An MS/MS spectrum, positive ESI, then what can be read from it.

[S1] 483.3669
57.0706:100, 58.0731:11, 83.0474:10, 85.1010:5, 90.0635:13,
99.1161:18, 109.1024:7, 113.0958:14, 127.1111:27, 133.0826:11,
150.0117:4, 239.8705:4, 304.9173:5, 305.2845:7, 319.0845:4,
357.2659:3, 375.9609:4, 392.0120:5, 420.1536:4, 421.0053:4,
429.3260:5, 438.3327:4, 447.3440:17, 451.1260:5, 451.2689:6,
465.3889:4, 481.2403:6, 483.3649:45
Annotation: Mass differences fit 2 H2O to 447.3440. The ion is C28H51O6+. May be an in-source fragment. Observed at 1081 s.

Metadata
Species: Mus musculus
Instrument: 6545 Q-TOF LC/MS
Run details: health: ARDS (acute respiratory distress syndrome); material: bronchoalveolar lavage fluid; treatment: IL-4 engineered extracellular vesicles; latitude and longitude as deposited: 40.00 N, 83.02 W; extract: chloroform-methanol-water (1:3:1)
Data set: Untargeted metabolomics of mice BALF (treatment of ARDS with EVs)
